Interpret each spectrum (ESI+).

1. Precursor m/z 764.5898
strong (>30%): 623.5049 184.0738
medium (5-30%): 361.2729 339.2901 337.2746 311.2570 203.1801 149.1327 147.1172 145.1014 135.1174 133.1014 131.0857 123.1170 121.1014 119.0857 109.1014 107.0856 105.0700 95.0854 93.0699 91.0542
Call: By mass alone: 149.1327 C11H17+, 147.1172 C11H15+, 145.1014 C11H13+, 135.1174 C10H15+, 133.1014 C10H13+, 131.0857 C10H11+, 123.1170 C9H15+, 121.1014 C9H13+, 119.0857 C9H11+, 109.1014 C8H13+, 107.0856 C8H11+, 105.0700 C8H9+, 95.0854 C7H11+, 93.0699 C7H9+, 91.0542 C7H7+. No formula scored well. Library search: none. Retention 18.5 min.

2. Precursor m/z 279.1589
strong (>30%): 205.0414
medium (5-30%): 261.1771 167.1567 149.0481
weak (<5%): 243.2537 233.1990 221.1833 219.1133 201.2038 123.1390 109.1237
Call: The ion is C16H23O4+. A better scan would help confirm this. Much of the strong signal is not assigned to this ion. Retention 18.2 min.

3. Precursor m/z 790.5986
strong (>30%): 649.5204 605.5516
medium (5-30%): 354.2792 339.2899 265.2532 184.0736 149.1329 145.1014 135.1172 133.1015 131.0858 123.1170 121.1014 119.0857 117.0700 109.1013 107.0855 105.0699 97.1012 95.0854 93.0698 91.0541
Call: By mass alone: 149.1329 C11H17+, 145.1014 C11H13+, 135.1172 C10H15+, 133.1015 C10H13+, 131.0858 C10H11+, 123.1170 C9H15+, 121.1014 C9H13+, 119.0857 C9H11+, 117.0700 C9H9+, 109.1013 C8H13+, 107.0855 C8H11+, 105.0699 C8H9+, 97.1012 C7H13+, 95.0854 C7H11+, 93.0698 C7H9+, 91.0541 C7H7+. No formula scored well. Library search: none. Retention 19.2 min.

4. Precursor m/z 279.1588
strong (>30%): 205.0856 [C12H13O3+ (loss of C4H10O)]
medium (5-30%): 261.2362 167.0447 149.1285
weak (<5%): 251.2936 237.2674 235.2347 219.2313 201.2212 191.2403
Call: Ion C16H23O4+, likely [M+H]+ of C16H22O4; structure open. A better scan would help confirm this. Confidence 0.90. Retention 18.6 min.
Structure candidates for C16H22O4 [M+H]+, most likely first: Dibutyl phthalate, CCCCOC(=O)c1ccccc1C(=O)OCCCC 27% | Diisobutyl phthalate, CC(C)COC(=O)c1ccccc1C(=O)OCC(C)C 6% | Octyl hydrogen phthalate, CCCCCCCCOC(=O)c1ccccc1C(=O)O 5% | something else 62%

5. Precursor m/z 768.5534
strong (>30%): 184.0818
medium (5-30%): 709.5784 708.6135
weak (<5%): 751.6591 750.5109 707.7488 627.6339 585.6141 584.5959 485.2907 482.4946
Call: Best ion formula, uncertain: C43H79NO8P+. Retention 18.1 min.

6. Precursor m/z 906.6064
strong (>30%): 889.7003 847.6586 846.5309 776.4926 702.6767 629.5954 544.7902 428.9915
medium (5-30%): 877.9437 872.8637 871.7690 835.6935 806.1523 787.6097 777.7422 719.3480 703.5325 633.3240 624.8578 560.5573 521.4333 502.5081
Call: Best ion formula, uncertain: C47H89NO13P+. A better scan would help confirm this. Retention 18.6 min.

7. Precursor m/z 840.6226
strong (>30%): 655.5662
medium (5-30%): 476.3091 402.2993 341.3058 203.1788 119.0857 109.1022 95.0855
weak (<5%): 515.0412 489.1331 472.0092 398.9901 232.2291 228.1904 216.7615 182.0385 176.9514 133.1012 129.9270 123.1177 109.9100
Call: By mass alone: 119.0857 C9H11+, 95.0855 C7H11+. No formula scored well. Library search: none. Retention 19.0 min.

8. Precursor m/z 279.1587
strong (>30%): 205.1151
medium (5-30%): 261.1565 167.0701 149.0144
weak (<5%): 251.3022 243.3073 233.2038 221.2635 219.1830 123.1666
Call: The ion is C16H23O4+. A better scan would help confirm this. Much of the strong signal is not assigned to this ion. Retention 19.2 min.

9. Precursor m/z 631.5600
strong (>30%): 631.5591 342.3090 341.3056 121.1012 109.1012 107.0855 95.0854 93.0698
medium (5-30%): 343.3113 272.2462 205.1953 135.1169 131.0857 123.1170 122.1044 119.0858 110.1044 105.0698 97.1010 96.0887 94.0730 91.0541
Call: By mass alone: 135.1169 C10H15+, 131.0857 C10H11+, 123.1170 C9H15+, 121.1012 C9H13+, 119.0858 C9H11+, 109.1012 C8H13+, 107.0855 C8H11+, 105.0698 C8H9+, 97.1010 C7H13+, 95.0854 C7H11+, 93.0698 C7H9+, 91.0541 C7H7+. No formula scored well. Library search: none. Retention 18.6 min.

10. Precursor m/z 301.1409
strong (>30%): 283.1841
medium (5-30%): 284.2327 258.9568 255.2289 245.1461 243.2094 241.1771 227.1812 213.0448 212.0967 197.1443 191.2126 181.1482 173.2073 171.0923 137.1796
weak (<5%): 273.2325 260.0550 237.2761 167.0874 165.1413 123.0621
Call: The ion is C16H22NaO4+. This ion alone may not settle the call. Much of the strong signal is not assigned to this ion. Retention 18.3 min.

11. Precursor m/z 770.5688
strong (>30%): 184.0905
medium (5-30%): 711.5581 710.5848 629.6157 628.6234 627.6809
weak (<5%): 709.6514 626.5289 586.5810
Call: Best ion formula, uncertain: C43H81NO8P+. Much of the strong signal is not assigned to this ion. Retention 19.5 min.

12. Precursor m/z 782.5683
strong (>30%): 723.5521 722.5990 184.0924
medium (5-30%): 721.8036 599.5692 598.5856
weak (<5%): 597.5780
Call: Best ion formula, uncertain: C44H81NO8P+. A better scan would help confirm this. Retention 19.2 min.

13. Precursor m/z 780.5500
strong (>30%): 780.5526 [C42H80NNaO8P+ (precursor)] 721.4791 [C39H71NaO8P+ (loss of C3H9N)] 597.4862 575.5047 [C37H67O4+] 146.9821 [C2H5NaO4P+]
weak (<5%): 722.4897 598.4948 467.2549 465.2389 439.2235 339.2899 184.0739
Call: Ion C42H80NNaO8P+, likely [M+Na]+ of C42H80NO8P; structure open. Class: Glycerophospholipids. Confidence 0.83. Retention 19.2 min.

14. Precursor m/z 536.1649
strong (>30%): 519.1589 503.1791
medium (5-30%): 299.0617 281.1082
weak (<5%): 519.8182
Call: Likely siloxane background ion. A better scan would help confirm this. Confidence 0.93. Retention 18.9 min.

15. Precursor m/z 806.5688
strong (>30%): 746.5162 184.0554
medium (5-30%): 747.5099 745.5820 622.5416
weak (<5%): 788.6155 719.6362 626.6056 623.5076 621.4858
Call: Best ion formula, uncertain: C46H81NO8P+. Much of the strong signal is not assigned to this ion. Retention 18.4 min.

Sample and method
Organism or sample type: Homo sapiens
Acquired on: LTQ Orbitrap Velos
Study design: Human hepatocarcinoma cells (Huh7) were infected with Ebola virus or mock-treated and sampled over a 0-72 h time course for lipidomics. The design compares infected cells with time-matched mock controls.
Run details: treatment: mock infection (no virus); extract: chloroform/methanol lipid phase (MPLEx); time: 0 h; method: lipidomics LC-MS/MS positive mode, LTQ Orbitrap Velos; material: hepatocarcinoma cell line cells
Title: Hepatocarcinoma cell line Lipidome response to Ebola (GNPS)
